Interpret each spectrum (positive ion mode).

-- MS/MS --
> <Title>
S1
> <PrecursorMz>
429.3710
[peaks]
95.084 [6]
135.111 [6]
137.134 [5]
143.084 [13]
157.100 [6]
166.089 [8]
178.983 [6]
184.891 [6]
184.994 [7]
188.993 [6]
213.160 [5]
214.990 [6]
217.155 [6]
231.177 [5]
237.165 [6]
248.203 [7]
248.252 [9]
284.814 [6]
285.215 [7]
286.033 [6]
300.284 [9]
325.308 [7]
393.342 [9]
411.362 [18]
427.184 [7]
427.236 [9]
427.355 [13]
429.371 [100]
Tentative composition C29H49O2+. Retention time: 11.7 min.

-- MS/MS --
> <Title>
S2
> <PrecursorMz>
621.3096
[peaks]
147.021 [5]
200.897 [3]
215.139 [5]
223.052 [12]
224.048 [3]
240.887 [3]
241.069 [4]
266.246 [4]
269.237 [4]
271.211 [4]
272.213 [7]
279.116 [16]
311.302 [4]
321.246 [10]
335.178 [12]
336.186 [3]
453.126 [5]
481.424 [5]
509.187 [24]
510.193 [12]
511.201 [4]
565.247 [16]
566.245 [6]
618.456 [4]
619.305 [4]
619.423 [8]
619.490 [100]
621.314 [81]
Tentative composition C33H51O7P2+. This scan alone may not settle the call. Retention time: 11.8 min.

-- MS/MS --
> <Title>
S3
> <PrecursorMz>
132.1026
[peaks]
74.933 [10]
86.096 [100] C5H12N+ (CH2O2 lost)
88.007 [11]
89.002 [10]
106.014 [9]
111.019 [4]
121.965 [18]
132.102 [81] C6H14NO2+ (precursor)
Ion C6H14NO2+, likely [M+H]+ of C6H13NO2; structure open. This scan alone may not settle the call. Retention time: 12.2 min.
Ranked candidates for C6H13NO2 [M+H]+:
Leucine, CC(C)CC(N)C(=O)O (0.27)
Isoleucine, CCC(C)C(N)C(=O)O (0.04)
something else (0.69)

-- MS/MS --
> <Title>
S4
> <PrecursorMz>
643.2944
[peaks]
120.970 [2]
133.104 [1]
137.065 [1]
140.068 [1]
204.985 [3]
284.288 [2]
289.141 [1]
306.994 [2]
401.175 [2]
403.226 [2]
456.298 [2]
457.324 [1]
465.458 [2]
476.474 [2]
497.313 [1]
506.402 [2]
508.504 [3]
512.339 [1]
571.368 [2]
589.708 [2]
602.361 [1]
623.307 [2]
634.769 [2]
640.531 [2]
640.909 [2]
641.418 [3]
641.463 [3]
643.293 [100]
Tentative composition C33H50NaO7P2+. Another ion of the same compound would help confirm this. Retention time: 11.7 min.

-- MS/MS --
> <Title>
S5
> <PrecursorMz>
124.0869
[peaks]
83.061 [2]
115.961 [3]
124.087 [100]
The ion is C6H10N3+. This scan alone may not settle the call. Retention time: 11.7 min.

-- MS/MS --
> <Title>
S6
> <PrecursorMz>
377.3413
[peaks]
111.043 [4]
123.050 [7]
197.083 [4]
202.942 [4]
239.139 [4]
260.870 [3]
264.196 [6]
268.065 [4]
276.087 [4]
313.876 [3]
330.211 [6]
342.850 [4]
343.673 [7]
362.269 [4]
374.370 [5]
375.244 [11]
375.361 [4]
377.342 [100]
Tentative composition C25H45O2+. This scan alone may not settle the call. Retention time: 12.1 min.

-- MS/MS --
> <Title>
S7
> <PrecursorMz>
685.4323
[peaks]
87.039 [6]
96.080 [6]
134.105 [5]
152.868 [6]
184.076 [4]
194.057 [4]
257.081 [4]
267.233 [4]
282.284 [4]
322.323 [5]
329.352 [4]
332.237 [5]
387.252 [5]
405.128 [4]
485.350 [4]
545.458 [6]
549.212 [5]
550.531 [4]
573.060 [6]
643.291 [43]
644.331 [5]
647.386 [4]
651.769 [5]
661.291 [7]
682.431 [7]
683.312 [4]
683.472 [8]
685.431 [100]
Tentative composition C42H63NaO4P+. Another ion of the same compound would help confirm this. Retention time: 11.9 min.

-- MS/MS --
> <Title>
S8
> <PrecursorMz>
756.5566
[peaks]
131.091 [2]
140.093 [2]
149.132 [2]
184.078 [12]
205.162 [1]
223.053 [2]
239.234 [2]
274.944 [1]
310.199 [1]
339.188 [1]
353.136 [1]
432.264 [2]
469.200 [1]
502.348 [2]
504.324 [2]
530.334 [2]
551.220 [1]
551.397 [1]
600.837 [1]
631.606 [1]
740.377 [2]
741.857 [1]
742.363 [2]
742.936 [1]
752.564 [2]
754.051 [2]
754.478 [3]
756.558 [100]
The ion is C40H79NNaO10+. Another ion of the same compound would help confirm this. Retention time: 11.8 min.

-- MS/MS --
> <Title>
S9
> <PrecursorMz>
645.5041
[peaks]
166.131 [1]
202.124 [1]
216.136 [2]
217.137 [1]
294.829 [1]
307.146 [1]
309.280 [1]
315.219 [1]
316.732 [1]
317.064 [1]
321.239 [11] C20H33O3+
322.236 [1]
347.255 [29] C22H35O3+
348.256 [6]
349.170 [1]
349.271 [1] C22H37O3+
367.190 [1]
404.219 [2]
472.282 [2]
489.414 [1] C28H57O6+
508.509 [2]
599.507 [1]
624.447 [3]
625.439 [2]
642.447 [4]
642.583 [1]
643.459 [6]
645.506 [100] C40H69O6+ (precursor)
Tentative composition C40H69O6+. This scan alone may not settle the call. Retention time: 12.0 min.

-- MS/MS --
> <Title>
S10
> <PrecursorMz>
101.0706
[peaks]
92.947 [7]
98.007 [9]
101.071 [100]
Tentative composition C4H9N2O+. This scan alone may not settle the call. Retention time: 11.9 min.

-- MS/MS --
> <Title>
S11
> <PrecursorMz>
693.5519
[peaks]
101.070 [3]
117.092 [3]
191.024 [3]
260.188 [3]
279.114 [3]
284.293 [4]
309.297 [11]
326.306 [19] C20H40NO2+
381.831 [3]
388.720 [3]
534.534 [7]
550.515 [15]
551.498 [4]
552.531 [100] C35H70NO3+
553.452 [3]
553.540 [35]
554.463 [3]
554.513 [3]
554.552 [8] C35H72NO3+
614.507 [3]
632.499 [4] C35H71NO6P+ (C2H7NO lost)
648.262 [3]
690.509 [6]
690.549 [7]
691.456 [4]
691.491 [6]
691.539 [10]
693.551 [47] C37H78N2O7P+ (precursor)
Ion C37H78N2O7P+, likely [M+H]+ of C37H77N2O7P; structure open. This scan alone may not settle the call. Retention time: 11.7 min.

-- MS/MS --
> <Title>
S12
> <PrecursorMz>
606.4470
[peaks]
93.070 [10] C7H9+
95.089 [10]
97.067 [10]
109.103 [9]
121.102 [8] C9H13+
123.115 [13]
184.173 [8]
219.079 [10]
243.197 [25] C14H27O3+
257.210 [100] C15H29O3+
258.218 [17]
271.226 [16] C16H31O3+
272.232 [20]
290.243 [9]
350.242 [44] C17H37NO4P+
351.247 [9]
380.220 [10] C17H35NO6P+
425.397 [38] C27H53O3+
465.430 [21] C30H57O3+
466.417 [10]
506.160 [8]
524.290 [11]
559.380 [14]
561.350 [8]
588.436 [15] C32H63NO6P+ (H2O lost)
603.458 [22]
604.383 [18]
606.453 [66] C32H65NO7P+ (precursor)
Tentatively the lipid PE O-27:1 (C32H64NO7P, [M+H]+). Retention time: 11.8 min.

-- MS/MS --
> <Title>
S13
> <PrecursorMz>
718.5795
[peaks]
184.074 [7] C12H10NO+
238.253 [4] C16H32N+
254.285 [4] C17H36N+
263.253 [5]
264.270 [7] C18H34N+
266.283 [6] C18H36N+
282.278 [18] C18H36NO+
301.292 [4]
520.504 [8] C34H66NO2+
536.508 [16] C34H66NO3+
537.503 [11] C38H65O+
538.521 [28] C34H68NO3+
539.526 [9]
545.480 [3]
554.513 [48] C34H68NO4+
555.520 [23]
556.452 [7] C32H62NO6+
556.532 [100] C34H70NO4+
557.537 [33]
559.476 [4]
577.493 [4]
577.533 [5]
578.519 [5]
697.540 [6]
715.452 [6]
715.516 [10]
715.569 [4]
716.548 [8]
Ion C40H80NO9+, likely [M+H]+ of C40H79NO9; structure open. Retention time: 12.1 min.

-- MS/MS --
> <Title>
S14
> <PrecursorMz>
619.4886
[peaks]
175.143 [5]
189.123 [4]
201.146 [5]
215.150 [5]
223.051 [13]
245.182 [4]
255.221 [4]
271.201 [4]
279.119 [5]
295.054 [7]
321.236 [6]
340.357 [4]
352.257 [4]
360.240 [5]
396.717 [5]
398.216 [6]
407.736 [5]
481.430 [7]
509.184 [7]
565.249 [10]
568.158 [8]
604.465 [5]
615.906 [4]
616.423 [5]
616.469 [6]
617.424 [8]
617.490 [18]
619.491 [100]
Tentative composition C38H67O6+. This scan alone may not settle the call. Retention time: 11.8 min.

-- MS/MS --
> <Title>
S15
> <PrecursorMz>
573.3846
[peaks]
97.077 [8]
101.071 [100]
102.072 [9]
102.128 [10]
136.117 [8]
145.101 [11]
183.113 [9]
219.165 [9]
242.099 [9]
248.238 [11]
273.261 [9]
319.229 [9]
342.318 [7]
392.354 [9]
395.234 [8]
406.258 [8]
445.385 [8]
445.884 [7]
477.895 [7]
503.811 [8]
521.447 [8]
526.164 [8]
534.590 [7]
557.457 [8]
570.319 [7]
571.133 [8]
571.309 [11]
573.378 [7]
Small ions: 102.128 C6H16N+, 101.071 C4H9N2O+, 97.077 C5H9N2+. Retention time: 11.7 min.

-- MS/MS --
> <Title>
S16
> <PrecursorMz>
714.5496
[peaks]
133.101 [6] C10H13+
178.964 [5]
184.073 [13]
220.071 [5]
234.227 [10]
245.228 [11] C18H29+
246.204 [6] C13H28NO3+
250.257 [18]
262.254 [100] C18H32N+
263.259 [29]
280.264 [17] C18H34NO+
368.313 [6] C22H42NO3+
443.147 [6]
516.476 [5] C34H62NO2+
517.518 [5]
518.506 [8]
534.484 [46] C34H64NO3+
535.493 [29] C38H63O+
552.498 [10] C34H66NO4+
567.381 [5]
574.521 [6] C37H68NO3+
577.512 [6] C37H69O4+
577.551 [7] C38H73O3+
592.531 [5] C37H70NO4+
672.500 [7] C37H70NO9+ (C3H6 lost)
696.545 [50] C40H74NO8+ (H2O lost)
697.538 [32]
712.408 [6]
Tentatively the lipid HexCer 34:2;O3 (C40H75NO9, [M+H]+). Retention time: 11.9 min.

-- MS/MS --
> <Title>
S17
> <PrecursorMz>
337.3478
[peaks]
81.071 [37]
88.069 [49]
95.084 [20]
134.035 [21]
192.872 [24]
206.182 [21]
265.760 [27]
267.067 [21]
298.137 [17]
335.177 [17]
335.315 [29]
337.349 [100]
Tentative composition C23H45O+. Another ion of the same compound would help confirm this. Retention time: 12.0 min.

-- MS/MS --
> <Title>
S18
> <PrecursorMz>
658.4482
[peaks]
81.029 [10] C3H6NaO+
86.094 [9]
105.067 [12]
109.090 [9]
127.149 [9] C9H19+
145.064 [14]
164.008 [39] C2H8NNaO4P+
176.079 [13]
176.154 [10]
205.029 [15]
237.221 [10]
291.230 [10]
308.257 [10]
379.825 [10]
415.191 [11]
446.277 [12]
495.443 [21]
496.448 [16]
509.324 [13]
517.426 [26] C31H58NaO4+
521.455 [22] C31H62NaO4+
536.484 [12]
552.435 [13] C29H63NO6P+
615.390 [12]
615.438 [9] C32H65NaO7P+ (HNCO lost)
655.481 [30]
656.496 [35]
658.447 [100] C33H66NNaO8P+ (precursor)
Tentatively the lipid PE 28:0 (C33H66NO8P, [M+Na]+). This scan alone may not settle the call. Retention time: 11.9 min.

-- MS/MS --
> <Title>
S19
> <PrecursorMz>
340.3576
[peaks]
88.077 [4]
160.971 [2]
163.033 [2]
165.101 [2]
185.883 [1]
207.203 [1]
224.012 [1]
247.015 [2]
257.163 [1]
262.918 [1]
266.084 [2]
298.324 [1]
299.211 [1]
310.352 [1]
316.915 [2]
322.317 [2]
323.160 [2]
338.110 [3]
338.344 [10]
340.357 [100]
Tentative composition C22H46NO+. This scan alone may not settle the call. Retention time: 11.9 min.

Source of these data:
Source: Mus musculus
Acquired on: maXis
Time: 6 months
Strain: C57Bl/6
Method: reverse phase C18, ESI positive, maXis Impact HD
Extract: ethanol-water (9:1)
Treatment: normal chow diet
Health: NASH, HCC
Antibiotics: none
Material: feces
Dataset: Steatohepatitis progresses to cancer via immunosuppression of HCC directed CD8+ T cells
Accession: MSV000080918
